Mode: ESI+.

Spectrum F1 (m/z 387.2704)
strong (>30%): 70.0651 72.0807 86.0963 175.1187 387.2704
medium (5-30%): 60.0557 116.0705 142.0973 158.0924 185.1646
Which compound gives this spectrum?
Tentatively VIR, CCC(C)C(NC(=O)C(N)C(C)C)C(=O)NC(CCCN=C(N)N)C(=O)O or a related isomer (C17H34N6O4, [M+H]+). Class: Polypeptides. Confidence 0.52. RT = 1.1 min.
Possible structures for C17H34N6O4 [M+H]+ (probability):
- VIR, CCC(C)C(NC(=O)C(N)C(C)C)C(=O)NC(CCCN=C(N)N)C(=O)O 0.18
- valylleucylarginine, CC(C)CC(NC(=O)C(N)C(C)C)C(=O)NC(CCCN=C(N)N)C(=O)O 0.10
- other 0.72
Peak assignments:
- 70.0651 C4H8N+
- 72.0807 C4H10N+
- 86.0963 C5H12N+
- 116.0705 C5H10NO2+
- 142.0973 C6H12N3O+
- 158.0924 C6H12N3O2+
- 175.1187 C6H15N4O2+
- 185.1646 C10H21N2O+
- 387.2704 precursor

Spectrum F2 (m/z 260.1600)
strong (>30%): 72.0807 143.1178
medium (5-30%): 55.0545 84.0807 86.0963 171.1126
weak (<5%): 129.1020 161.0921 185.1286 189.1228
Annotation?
[M+H]+ of C11H21N3O4; probably Val-Ala-Ala, CC(NC(=O)C(C)NC(=O)C(N)C(C)C)C(=O)O or a near isomer. Class: Polypeptides. Confidence 0.70. RT = 1.1 min.
Possible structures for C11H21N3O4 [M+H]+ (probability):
- Val-Ala-Ala, CC(NC(=O)C(C)NC(=O)C(N)C(C)C)C(=O)O 0.70
- other 0.30
Peak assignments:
- 55.0545 C4H7+
- 72.0807 C4H10N+
- 84.0807 C5H10N+
- 86.0963 C5H12N+
- 143.1178 C7H15N2O+
- 161.0921 C6H13N2O3+
- 171.1126 C8H15N2O2+

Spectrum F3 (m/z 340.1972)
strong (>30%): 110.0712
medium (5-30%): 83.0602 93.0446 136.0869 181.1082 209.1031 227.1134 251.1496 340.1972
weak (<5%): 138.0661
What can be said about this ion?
Tentatively CC(C)CC(N)C(=O)NC(Cc1cnc[nH]1)C(=O)NC(C)C(=O)O or a related isomer (C15H25N5O4, [M+H]+). Class: Polypeptides. Confidence 0.51. RT = 1.1 min.
Peak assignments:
- 83.0602 C4H7N2+
- 93.0446 C5H5N2+
- 110.0712 C5H8N3+
- 136.0869 C7H10N3+
- 138.0661 C6H8N3O+
- 181.1082 C8H13N4O+
- 209.1031 C9H13N4O2+
- 227.1134 C9H15N4O3+
- 251.1496 C12H19N4O2+
- 340.1972 precursor

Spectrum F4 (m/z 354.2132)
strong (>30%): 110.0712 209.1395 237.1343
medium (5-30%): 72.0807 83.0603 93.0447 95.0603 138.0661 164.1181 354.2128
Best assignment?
Tentatively CC(C)C(NC(=O)C(NC(=O)C(N)Cc1cnc[nH]1)C(C)C)C(=O)O or a related isomer (C16H27N5O4, [M+H]+). Confidence 0.68. RT = 1.1 min.
Possible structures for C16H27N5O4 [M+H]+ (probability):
- CC(C)C(NC(=O)C(NC(=O)C(N)Cc1cnc[nH]1)C(C)C)C(=O)O 0.68
- other 0.32
Peak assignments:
- 72.0807 C4H10N+
- 83.0603 C4H7N2+
- 93.0447 C5H5N2+
- 95.0603 C5H7N2+
- 110.0712 C5H8N3+
- 138.0661 C6H8N3O+
- 164.1181 C9H14N3+
- 209.1395 C10H17N4O+
- 237.1343 C11H17N4O2+
- 354.2128 precursor

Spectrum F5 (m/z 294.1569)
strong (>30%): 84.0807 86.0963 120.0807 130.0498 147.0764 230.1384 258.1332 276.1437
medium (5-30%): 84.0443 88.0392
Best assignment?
Low-mass fragments fit 147.0764 C5H11N2O3+, 130.0498 C5H8NO3+, 120.0807 C8H10N+, 88.0392 C3H6NO2+, 86.0963 C5H12N+, 84.0807 C5H10N+, 84.0443 C4H6NO+. Often a marker: 120.0807 (phenylalanine immonium), 86.0963 (leucine or isoleucine immonium), 84.0807 (lysine or pipecolate immonium); isomers are possible. RT = 1.1 min

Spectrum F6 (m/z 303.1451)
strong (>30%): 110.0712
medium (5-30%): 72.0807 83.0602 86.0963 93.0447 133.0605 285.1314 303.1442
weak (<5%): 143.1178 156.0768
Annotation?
Tentatively Histidinyl-Phenylalanine, NC(Cc1cnc[nH]1)C(=O)NC(Cc1ccccc1)C(=O)O or a related isomer (C15H18N4O3, [M+H]+). Confidence 0.52. RT = 1.2 min.
Possible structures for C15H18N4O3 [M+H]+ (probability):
- Histidinyl-Phenylalanine, NC(Cc1cnc[nH]1)C(=O)NC(Cc1ccccc1)C(=O)O 0.34
- Phe-his, NC(Cc1ccccc1)C(=O)NC(Cc1cnc[nH]1)C(=O)O 0.05
- other 0.61
Peak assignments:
- 72.0807 C4H10N+
- 83.0602 C4H7N2+
- 86.0963 C5H12N+
- 93.0447 C5H5N2+
- 110.0712 C5H8N3+
- 133.0605 C4H9N2O3+
- 156.0768 C6H10N3O2+
- 303.1442 precursor

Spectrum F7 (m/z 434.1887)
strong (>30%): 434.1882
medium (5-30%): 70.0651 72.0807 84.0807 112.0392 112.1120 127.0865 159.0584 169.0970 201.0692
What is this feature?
Likely formula C17H31N5O4S2 ([M+H]+, ion C17H32N5O4S2+). Confidence 0.84. RT = 1.2 min.
Peak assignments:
- 70.0651 C4H8N+
- 72.0807 C4H10N+
- 84.0807 C5H10N+
- 112.0392 C5H6NO2+
- 112.1120 C7H14N+
- 127.0865 C6H11N2O+
- 159.0584 C6H11N2OS+
- 169.0970 C8H13N2O2+
- 434.1882 precursor

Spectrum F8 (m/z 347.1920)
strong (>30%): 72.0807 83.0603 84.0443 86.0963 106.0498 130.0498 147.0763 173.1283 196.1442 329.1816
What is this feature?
Likely formula C14H26N4O6 ([M+H]+, ion C14H27N4O6+). Class: Polypeptides. Confidence 0.96. RT = 1.2 min.
Possible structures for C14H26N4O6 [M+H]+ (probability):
- Leu-Ser-Gln, CC(C)CC(N)C(=O)NC(CO)C(=O)NC(CCC(N)=O)C(=O)O 0.08
- Ser-Leu-Gln, CC(C)CC(NC(=O)C(N)CO)C(=O)NC(CCC(N)=O)C(=O)O 0.06
- other 0.86
Peak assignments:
- 72.0807 C4H10N+
- 83.0603 C4H7N2+
- 84.0443 C4H6NO+
- 86.0963 C5H12N+
- 106.0498 C3H8NO3+
- 130.0498 C5H8NO3+
- 147.0763 C5H11N2O3+
- 173.1283 C8H17N2O2+
- 196.1442 C10H18N3O+
- 329.1816 C14H25N4O5+

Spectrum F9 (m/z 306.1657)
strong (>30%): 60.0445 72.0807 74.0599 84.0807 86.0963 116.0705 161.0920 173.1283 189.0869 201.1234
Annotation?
Tentatively Ser-Thr-Val, CC(C)C(NC(=O)C(NC(=O)C(N)CO)C(C)O)C(=O)O or a related isomer (C12H23N3O6, [M+H]+). Confidence 0.52. RT = 1.2 min.
Possible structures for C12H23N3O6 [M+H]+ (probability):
- Ser-Thr-Val, CC(C)C(NC(=O)C(NC(=O)C(N)CO)C(C)O)C(=O)O 0.36
- other 0.64
Peak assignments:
- 60.0445 C2H6NO+
- 72.0807 C4H10N+
- 74.0599 C3H8NO+
- 84.0807 C5H10N+
- 86.0963 C5H12N+
- 116.0705 C5H10NO2+
- 161.0920 C6H13N2O3+
- 173.1283 C8H17N2O2+
- 189.0869 C7H13N2O4+
- 201.1234 C9H17N2O3+

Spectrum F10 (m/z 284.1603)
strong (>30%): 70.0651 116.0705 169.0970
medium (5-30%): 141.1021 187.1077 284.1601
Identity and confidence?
[M+H]+ of C13H21N3O4; probably Pro-Ala-Pro, CC(NC(=O)C1CCCN1)C(=O)N1CCCC1C(=O)O or a near isomer. Confidence 0.73. RT = 1.2 min.
Possible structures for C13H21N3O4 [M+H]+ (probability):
- Pro-Ala-Pro, CC(NC(=O)C1CCCN1)C(=O)N1CCCC1C(=O)O 0.73
- Ala-Pro-Pro, CC(N)C(=O)N1CCCC1C(=O)N1CCCC1C(=O)O 0.04
- other 0.23
Peak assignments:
- 70.0651 C4H8N+
- 116.0705 C5H10NO2+
- 141.1021 C7H13N2O+
- 169.0970 C8H13N2O2+
- 187.1077 C8H15N2O3+
- 284.1601 precursor

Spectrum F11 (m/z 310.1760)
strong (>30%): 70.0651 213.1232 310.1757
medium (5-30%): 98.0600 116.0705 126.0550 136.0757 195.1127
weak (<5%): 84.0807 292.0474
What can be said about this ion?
[M+H]+ of C15H23N3O4; probably Pro-Pro-Pro, O=C(O)C1CCCN1C(=O)C1CCCN1C(=O)C1CCCN1 or a near isomer. Class: Polypeptides. Confidence 0.78. RT = 1.2 min.
Possible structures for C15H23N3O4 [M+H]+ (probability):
- Pro-Pro-Pro, O=C(O)C1CCCN1C(=O)C1CCCN1C(=O)C1CCCN1 0.78
- other 0.22
Peak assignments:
- 70.0651 C4H8N+
- 98.0600 C5H8NO+
- 116.0705 C5H10NO2+
- 126.0550 C6H8NO2+
- 136.0757 C8H10NO+
- 195.1127 C10H15N2O2+
- 213.1232 C10H17N2O3+
- 310.1757 precursor

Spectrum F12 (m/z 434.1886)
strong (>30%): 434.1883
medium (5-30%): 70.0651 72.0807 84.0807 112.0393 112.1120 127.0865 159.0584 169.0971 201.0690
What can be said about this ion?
Likely formula C17H31N5O4S2 ([M+H]+, ion C17H32N5O4S2+). Class: Carboxylic acids and derivatives. Confidence 0.85. RT = 1.2 min.
Peak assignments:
- 70.0651 C4H8N+
- 72.0807 C4H10N+
- 84.0807 C5H10N+
- 112.0393 C5H6NO2+
- 112.1120 C7H14N+
- 127.0865 C6H11N2O+
- 159.0584 C6H11N2OS+
- 169.0971 C8H13N2O2+
- 434.1883 precursor

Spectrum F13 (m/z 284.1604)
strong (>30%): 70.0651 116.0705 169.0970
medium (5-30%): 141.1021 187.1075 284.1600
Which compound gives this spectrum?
[M+H]+ of C13H21N3O4; probably Pro-Ala-Pro, CC(NC(=O)C1CCCN1)C(=O)N1CCCC1C(=O)O or a near isomer. Confidence 0.73. RT = 1.2 min.
Possible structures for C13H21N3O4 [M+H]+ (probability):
- Pro-Ala-Pro, CC(NC(=O)C1CCCN1)C(=O)N1CCCC1C(=O)O 0.73
- Ala-Pro-Pro, CC(N)C(=O)N1CCCC1C(=O)N1CCCC1C(=O)O 0.04
- other 0.23
Peak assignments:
- 70.0651 C4H8N+
- 116.0705 C5H10NO2+
- 141.1021 C7H13N2O+
- 169.0970 C8H13N2O2+
- 187.1075 C8H15N2O3+
- 284.1600 precursor

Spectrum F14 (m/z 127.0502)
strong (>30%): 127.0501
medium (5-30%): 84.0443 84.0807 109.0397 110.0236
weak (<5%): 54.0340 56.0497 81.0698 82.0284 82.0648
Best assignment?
[M+H]+ of C5H6N2O2, probably Thymine, Cc1cnc(O)nc1O. Class: Diazines. Confidence 0.86. RT = 1.2 min.
Possible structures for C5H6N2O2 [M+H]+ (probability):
- Thymine, Cc1cnc(O)nc1O 0.86
- other 0.14
Peak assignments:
- 54.0340 C3H4N+
- 56.0497 C3H6N+
- 82.0284 C4H4NO+
- 84.0443 C4H6NO+
- 109.0397 C5H5N2O+
- 110.0236 C5H4NO2+
- 127.0501 precursor

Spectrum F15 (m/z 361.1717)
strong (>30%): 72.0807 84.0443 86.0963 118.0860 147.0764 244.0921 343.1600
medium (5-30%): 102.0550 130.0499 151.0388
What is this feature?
Tentatively Asp-Gln-Val, CC(C)C(NC(=O)C(CCC(N)=O)NC(=O)C(N)CC(=O)O)C(=O)O or a related isomer (C14H24N4O7, [M+H]+). Confidence 0.51. RT = 1.3 min.
Peak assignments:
- 72.0807 C4H10N+
- 84.0443 C4H6NO+
- 86.0963 C5H12N+
- 102.0550 C4H8NO2+
- 118.0860 C5H12NO2+
- 130.0499 C5H8NO3+
- 147.0764 C5H11N2O3+
- 151.0388 C8H7O3+
- 244.0921 C9H14N3O5+
- 343.1600 C14H23N4O6+

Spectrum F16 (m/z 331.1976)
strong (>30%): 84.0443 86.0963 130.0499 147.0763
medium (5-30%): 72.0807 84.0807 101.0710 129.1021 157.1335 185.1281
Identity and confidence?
Tentatively Ile-Ala-Gln, CCC(C)C(N)C(=O)NC(C)C(=O)NC(CCC(N)=O)C(=O)O or a related isomer (C14H26N4O5, [M+H]+). Class: Polypeptides. Confidence 0.51. RT = 1.3 min.
Possible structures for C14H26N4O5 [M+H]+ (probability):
- Ile-Ala-Gln, CCC(C)C(N)C(=O)NC(C)C(=O)NC(CCC(N)=O)C(=O)O 0.38
- other 0.62
Peak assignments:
- 72.0807 C4H10N+
- 84.0443 C4H6NO+
- 84.0807 C5H10N+
- 86.0963 C5H12N+
- 101.0710 C4H9N2O+
- 129.1021 C6H13N2O+
- 130.0499 C5H8NO3+
- 147.0763 C5H11N2O3+
- 157.1335 C8H17N2O+
- 185.1281 C9H17N2O2+

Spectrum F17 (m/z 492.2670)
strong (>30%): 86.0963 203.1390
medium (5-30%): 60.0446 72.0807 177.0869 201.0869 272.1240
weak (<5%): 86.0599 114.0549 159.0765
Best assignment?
Low-mass fragments fit 86.0963 C5H12N+, 72.0807 C4H10N+, 60.0446 C2H6NO+. Often a marker: 86.0963 (leucine or isoleucine immonium); isomers are possible. RT = 1.3 min

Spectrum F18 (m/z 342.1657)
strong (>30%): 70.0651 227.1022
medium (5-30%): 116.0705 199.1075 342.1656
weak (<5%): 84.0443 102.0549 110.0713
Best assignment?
[M+H]+ of C15H23N3O6; probably Pro-Glu-Pro, O=C(O)CCC(NC(=O)C1CCCN1)C(=O)N1CCCC1C(=O)O or a near isomer. Class: Polypeptides. Confidence 0.73. RT = 1.3 min.
Possible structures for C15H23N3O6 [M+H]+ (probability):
- Pro-Glu-Pro, O=C(O)CCC(NC(=O)C1CCCN1)C(=O)N1CCCC1C(=O)O 0.73
- other 0.27
Peak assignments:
- 70.0651 C4H8N+
- 84.0443 C4H6NO+
- 116.0705 C5H10NO2+
- 199.1075 C9H15N2O3+
- 227.1022 C10H15N2O4+
- 342.1656 precursor

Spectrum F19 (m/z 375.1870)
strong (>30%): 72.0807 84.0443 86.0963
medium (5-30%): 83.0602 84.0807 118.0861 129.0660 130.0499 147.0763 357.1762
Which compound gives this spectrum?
Tentatively Leu-Asp-Gln, CC(C)CC(N)C(=O)NC(CC(=O)O)C(=O)NC(CCC(N)=O)C(=O)O or a related isomer (C15H26N4O7, [M+H]+). Class: Polypeptides. Confidence 0.52. RT = 1.3 min.
Possible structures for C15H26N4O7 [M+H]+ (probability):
- Leu-Asp-Gln, CC(C)CC(N)C(=O)NC(CC(=O)O)C(=O)NC(CCC(N)=O)C(=O)O 0.16
- other 0.84
Peak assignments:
- 72.0807 C4H10N+
- 83.0602 C4H7N2+
- 84.0443 C4H6NO+
- 84.0807 C5H10N+
- 86.0963 C5H12N+
- 118.0861 C5H12NO2+
- 129.0660 C5H9N2O2+
- 130.0499 C5H8NO3+
- 147.0763 C5H11N2O3+
- 357.1762 C15H25N4O6+

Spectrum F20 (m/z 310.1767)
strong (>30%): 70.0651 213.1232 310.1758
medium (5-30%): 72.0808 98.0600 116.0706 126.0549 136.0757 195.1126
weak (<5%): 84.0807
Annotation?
[M+H]+ of C15H23N3O4; probably Pro-Pro-Pro, O=C(O)C1CCCN1C(=O)C1CCCN1C(=O)C1CCCN1 or a near isomer. Class: Polypeptides. Confidence 0.79. RT = 1.3 min.
Possible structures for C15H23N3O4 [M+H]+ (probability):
- Pro-Pro-Pro, O=C(O)C1CCCN1C(=O)C1CCCN1C(=O)C1CCCN1 0.79
- other 0.21
Peak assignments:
- 70.0651 C4H8N+
- 72.0808 C4H10N+
- 98.0600 C5H8NO+
- 116.0706 C5H10NO2+
- 126.0549 C6H8NO2+
- 136.0757 C8H10NO+
- 195.1126 C10H15N2O2+
- 213.1232 C10H17N2O3+
- 310.1758 precursor

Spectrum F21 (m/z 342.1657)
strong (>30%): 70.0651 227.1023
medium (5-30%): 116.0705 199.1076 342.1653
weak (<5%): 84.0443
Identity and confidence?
[M+H]+ of C15H23N3O6; probably Pro-Glu-Pro, O=C(O)CCC(NC(=O)C1CCCN1)C(=O)N1CCCC1C(=O)O or a near isomer. Class: Polypeptides. Confidence 0.73. RT = 1.3 min.
Possible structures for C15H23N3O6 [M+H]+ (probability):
- Pro-Glu-Pro, O=C(O)CCC(NC(=O)C1CCCN1)C(=O)N1CCCC1C(=O)O 0.73
- other 0.27
Peak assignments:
- 70.0651 C4H8N+
- 84.0443 C4H6NO+
- 116.0705 C5H10NO2+
- 199.1076 C9H15N2O3+
- 227.1023 C10H15N2O4+
- 342.1653 precursor

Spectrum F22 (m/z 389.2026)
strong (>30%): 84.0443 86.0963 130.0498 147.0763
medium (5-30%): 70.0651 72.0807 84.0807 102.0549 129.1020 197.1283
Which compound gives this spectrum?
Tentatively Leu-Glu-Gln, CC(C)CC(N)C(=O)NC(CCC(=O)O)C(=O)NC(CCC(N)=O)C(=O)O or a related isomer (C16H28N4O7, [M+H]+). Confidence 0.51. RT = 1.3 min.
Possible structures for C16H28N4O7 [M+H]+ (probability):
- Leu-Glu-Gln, CC(C)CC(N)C(=O)NC(CCC(=O)O)C(=O)NC(CCC(N)=O)C(=O)O 0.07
- Glu-Ile-Gln, CCC(C)C(NC(=O)C(N)CCC(=O)O)C(=O)NC(CCC(N)=O)C(=O)O 0.03
- other 0.90
Peak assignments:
- 70.0651 C4H8N+
- 72.0807 C4H10N+
- 84.0443 C4H6NO+
- 84.0807 C5H10N+
- 86.0963 C5H12N+
- 102.0549 C4H8NO2+
- 129.1020 C6H13N2O+
- 130.0498 C5H8NO3+
- 147.0763 C5H11N2O3+
- 197.1283 C10H17N2O2+

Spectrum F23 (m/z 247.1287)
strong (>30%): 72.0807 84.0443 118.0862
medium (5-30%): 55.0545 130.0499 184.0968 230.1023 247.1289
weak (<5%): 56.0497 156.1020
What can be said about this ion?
[M+H]+ of C10H18N2O5, probably gamma-glutamylvaline, CC(C)C(NC(=O)CCC(N)C(=O)O)C(=O)O. Confidence 0.71. RT = 1.3 min.
Possible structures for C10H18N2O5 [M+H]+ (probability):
- gamma-glutamylvaline, CC(C)C(NC(=O)CCC(N)C(=O)O)C(=O)O 0.71
- 2-amino-5-[[(1S)-1-carboxybutyl]amino]-5-oxopentanoic acid, CCCC(NC(=O)CCC(N)C(=O)O)C(=O)O 0.04
- other 0.25
Peak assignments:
- 55.0545 C4H7+
- 72.0807 C4H10N+ valine immonium
- 84.0443 C4H6NO+
- 118.0862 C5H12NO2+ (*NC(C(=O)O)C(C)C)
- 130.0499 C5H8NO3+ (*C(=O)CCC(N)C(=O)O)
- 156.1020 C8H14NO2+
- 184.0968 C9H14NO3+
- 230.1023 C10H16NO5+
- 247.1289 precursor

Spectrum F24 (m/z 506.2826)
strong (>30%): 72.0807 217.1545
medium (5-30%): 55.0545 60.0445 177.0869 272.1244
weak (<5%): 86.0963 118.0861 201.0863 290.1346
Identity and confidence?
Low-mass fragments fit 72.0807 C4H10N+, 60.0445 C2H6NO+, 55.0545 C4H7+. RT = 1.4 min

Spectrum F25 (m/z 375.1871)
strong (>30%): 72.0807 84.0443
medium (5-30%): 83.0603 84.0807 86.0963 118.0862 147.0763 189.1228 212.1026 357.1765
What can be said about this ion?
Tentatively Leu-Asp-Gln, CC(C)CC(N)C(=O)NC(CC(=O)O)C(=O)NC(CCC(N)=O)C(=O)O or a related isomer (C15H26N4O7, [M+H]+). Class: Polypeptides. Confidence 0.52. RT = 1.4 min.
Possible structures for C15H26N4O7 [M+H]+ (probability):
- Leu-Asp-Gln, CC(C)CC(N)C(=O)NC(CC(=O)O)C(=O)NC(CCC(N)=O)C(=O)O 0.15
- other 0.85
Peak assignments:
- 72.0807 C4H10N+
- 83.0603 C4H7N2+
- 84.0443 C4H6NO+
- 84.0807 C5H10N+
- 86.0963 C5H12N+
- 118.0862 C5H12NO2+
- 147.0763 C5H11N2O3+
- 189.1228 C8H17N2O3+
- 212.1026 C9H14N3O3+
- 357.1765 C15H25N4O6+

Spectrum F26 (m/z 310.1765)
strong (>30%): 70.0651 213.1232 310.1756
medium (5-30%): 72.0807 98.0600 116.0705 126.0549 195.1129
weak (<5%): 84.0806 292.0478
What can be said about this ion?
[M+H]+ of C15H23N3O4; probably Pro-Pro-Pro, O=C(O)C1CCCN1C(=O)C1CCCN1C(=O)C1CCCN1 or a near isomer. Class: Polypeptides. Confidence 0.78. RT = 1.4 min.
Possible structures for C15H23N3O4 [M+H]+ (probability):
- Pro-Pro-Pro, O=C(O)C1CCCN1C(=O)C1CCCN1C(=O)C1CCCN1 0.78
- other 0.22
Peak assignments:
- 70.0651 C4H8N+
- 72.0807 C4H10N+
- 98.0600 C5H8NO+
- 116.0705 C5H10NO2+
- 126.0549 C6H8NO2+
- 195.1129 C10H15N2O2+
- 213.1232 C10H17N2O3+
- 310.1756 precursor

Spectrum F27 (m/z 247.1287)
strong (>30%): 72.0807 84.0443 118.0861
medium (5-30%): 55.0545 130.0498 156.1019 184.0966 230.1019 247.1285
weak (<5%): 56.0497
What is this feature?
[M+H]+ of C10H18N2O5, probably gamma-glutamylvaline, CC(C)C(NC(=O)CCC(N)C(=O)O)C(=O)O. Confidence 0.71. RT = 1.4 min.
Possible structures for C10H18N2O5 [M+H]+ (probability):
- gamma-glutamylvaline, CC(C)C(NC(=O)CCC(N)C(=O)O)C(=O)O 0.71
- 2-amino-5-[[(1S)-1-carboxybutyl]amino]-5-oxopentanoic acid, CCCC(NC(=O)CCC(N)C(=O)O)C(=O)O 0.04
- other 0.25
Peak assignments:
- 55.0545 C4H7+
- 72.0807 C4H10N+ valine immonium
- 84.0443 C4H6NO+
- 118.0861 C5H12NO2+ (*NC(C(=O)O)C(C)C)
- 130.0498 C5H8NO3+ (*C(=O)CCC(N)C(=O)O)
- 156.1019 C8H14NO2+
- 184.0966 C9H14NO3+
- 230.1019 C10H16NO5+
- 247.1285 precursor

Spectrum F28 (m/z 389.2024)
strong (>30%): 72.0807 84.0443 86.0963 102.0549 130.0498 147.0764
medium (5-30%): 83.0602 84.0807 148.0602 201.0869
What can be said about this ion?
Tentatively Leu-Glu-Gln, CC(C)CC(N)C(=O)NC(CCC(=O)O)C(=O)NC(CCC(N)=O)C(=O)O or a related isomer (C16H28N4O7, [M+H]+). Confidence 0.51. RT = 1.4 min.
Possible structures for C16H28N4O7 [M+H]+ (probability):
- Leu-Glu-Gln, CC(C)CC(N)C(=O)NC(CCC(=O)O)C(=O)NC(CCC(N)=O)C(=O)O 0.07
- Glu-Ile-Gln, CCC(C)C(NC(=O)C(N)CCC(=O)O)C(=O)NC(CCC(N)=O)C(=O)O 0.03
- other 0.90
Peak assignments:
- 72.0807 C4H10N+
- 83.0602 C4H7N2+
- 84.0443 C4H6NO+
- 84.0807 C5H10N+
- 86.0963 C5H12N+
- 102.0549 C4H8NO2+
- 130.0498 C5H8NO3+
- 147.0764 C5H11N2O3+
- 148.0602 C5H10NO4+
- 201.0869 C8H13N2O4+

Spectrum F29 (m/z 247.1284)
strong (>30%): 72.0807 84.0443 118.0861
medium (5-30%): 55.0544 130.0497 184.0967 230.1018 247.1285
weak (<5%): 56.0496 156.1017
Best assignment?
[M+H]+ of C10H18N2O5, probably gamma-glutamylvaline, CC(C)C(NC(=O)CCC(N)C(=O)O)C(=O)O. Confidence 0.71. RT = 1.5 min.
Possible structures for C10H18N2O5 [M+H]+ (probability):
- gamma-glutamylvaline, CC(C)C(NC(=O)CCC(N)C(=O)O)C(=O)O 0.71
- 2-amino-5-[[(1S)-1-carboxybutyl]amino]-5-oxopentanoic acid, CCCC(NC(=O)CCC(N)C(=O)O)C(=O)O 0.04
- other 0.25
Peak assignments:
- 55.0544 C4H7+
- 72.0807 C4H10N+ valine immonium
- 84.0443 C4H6NO+
- 118.0861 C5H12NO2+ (*NC(C(=O)O)C(C)C)
- 130.0497 C5H8NO3+ (*C(=O)CCC(N)C(=O)O)
- 156.1017 C8H14NO2+
- 184.0967 C9H14NO3+
- 230.1018 C10H16NO5+
- 247.1285 precursor

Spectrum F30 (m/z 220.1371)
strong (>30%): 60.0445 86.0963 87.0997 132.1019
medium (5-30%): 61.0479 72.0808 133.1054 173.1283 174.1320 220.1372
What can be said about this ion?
Best ion formula, uncertain: C10H22NO2S+. Confidence 0.53. RT = 1.5 min.
Possible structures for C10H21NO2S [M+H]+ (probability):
- CCCC(C)NC(CCSC)C(=O)O 0.26
- other 0.74
Peak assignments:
- 60.0445 C2H6NO+
- 72.0808 C4H10N+
- 86.0963 C5H12N+
- 132.1019 C6H14NO2+
- 133.1054 C7H17S+
- 220.1372 precursor

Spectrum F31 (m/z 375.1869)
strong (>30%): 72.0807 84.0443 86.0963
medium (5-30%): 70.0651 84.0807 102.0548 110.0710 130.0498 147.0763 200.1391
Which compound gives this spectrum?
Tentatively Leu-Asn-Glu, CC(C)CC(N)C(=O)NC(CC(N)=O)C(=O)NC(CCC(=O)O)C(=O)O or a related isomer (C15H26N4O7, [M+H]+). Class: Polypeptides. Confidence 0.51. RT = 1.5 min.
Peak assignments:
- 70.0651 C4H8N+
- 72.0807 C4H10N+
- 84.0443 C4H6NO+
- 84.0807 C5H10N+
- 86.0963 C5H12N+
- 102.0548 C4H8NO2+
- 110.0710 C5H8N3+
- 130.0498 C5H8NO3+
- 147.0763 C5H11N2O3+
- 200.1391 C9H18N3O2+

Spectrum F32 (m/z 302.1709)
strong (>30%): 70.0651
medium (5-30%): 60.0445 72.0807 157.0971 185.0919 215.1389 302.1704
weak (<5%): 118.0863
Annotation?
[M+H]+ of C13H23N3O5; probably Ser-Pro-Val, CC(C)C(NC(=O)C1CCCN1C(=O)C(N)CO)C(=O)O or a near isomer. Class: Carboxylic acids and derivatives. Confidence 0.73. RT = 1.5 min.
Possible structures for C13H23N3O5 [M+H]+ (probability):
- Ser-Pro-Val, CC(C)C(NC(=O)C1CCCN1C(=O)C(N)CO)C(=O)O 0.73
- other 0.27
Peak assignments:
- 60.0445 C2H6NO+
- 70.0651 C4H8N+
- 72.0807 C4H10N+
- 157.0971 C7H13N2O2+
- 185.0919 C8H13N2O3+
- 215.1389 C10H19N2O3+
- 302.1704 precursor

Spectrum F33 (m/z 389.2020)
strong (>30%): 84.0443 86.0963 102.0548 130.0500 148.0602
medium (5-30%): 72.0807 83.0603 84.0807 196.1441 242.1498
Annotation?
Tentatively Gln-Leu-Glu, CC(C)CC(NC(=O)C(N)CCC(N)=O)C(=O)NC(CCC(=O)O)C(=O)O or a related isomer (C16H28N4O7, [M+H]+). Confidence 0.52. RT = 1.5 min.
Possible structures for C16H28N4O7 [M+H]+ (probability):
- Gln-Leu-Glu, CC(C)CC(NC(=O)C(N)CCC(N)=O)C(=O)NC(CCC(=O)O)C(=O)O 0.41
- Gln-Ile-Glu, CCC(C)C(NC(=O)C(N)CCC(N)=O)C(=O)NC(CCC(=O)O)C(=O)O 0.04
- other 0.55
Peak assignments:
- 72.0807 C4H10N+
- 83.0603 C4H7N2+
- 84.0443 C4H6NO+
- 84.0807 C5H10N+
- 86.0963 C5H12N+
- 102.0548 C4H8NO2+
- 130.0500 C5H8NO3+
- 148.0602 C5H10NO4+
- 196.1441 C10H18N3O+
- 242.1498 C11H20N3O3+

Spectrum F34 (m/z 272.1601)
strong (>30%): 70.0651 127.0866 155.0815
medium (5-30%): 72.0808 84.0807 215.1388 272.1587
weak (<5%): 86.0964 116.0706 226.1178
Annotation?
Tentatively Gly-Pro-Val, CC(C)C(NC(=O)C1CCCN1C(=O)CN)C(=O)O or a related isomer (C12H21N3O4, [M+H]+). Class: Polypeptides. Confidence 0.67. RT = 1.5 min.
Possible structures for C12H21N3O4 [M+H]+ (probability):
- Gly-Pro-Val, CC(C)C(NC(=O)C1CCCN1C(=O)CN)C(=O)O 0.67
- other 0.33
Peak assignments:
- 70.0651 C4H8N+
- 72.0808 C4H10N+
- 84.0807 C5H10N+
- 86.0964 C5H12N+
- 127.0866 C6H11N2O+
- 155.0815 C7H11N2O2+
- 215.1388 C10H19N2O3+
- 272.1587 precursor

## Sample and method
Organism: Mus musculus
Instrument: Q Exactive
Preparation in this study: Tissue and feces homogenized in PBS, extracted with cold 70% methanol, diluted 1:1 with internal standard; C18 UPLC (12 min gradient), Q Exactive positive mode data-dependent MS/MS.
Sample: genotype: Baat knockout; extract: 70% methanol; material: cecum
Data set: BAAT knockout mouse metabolome
Keywords: Mouse, bile acid, BAAT
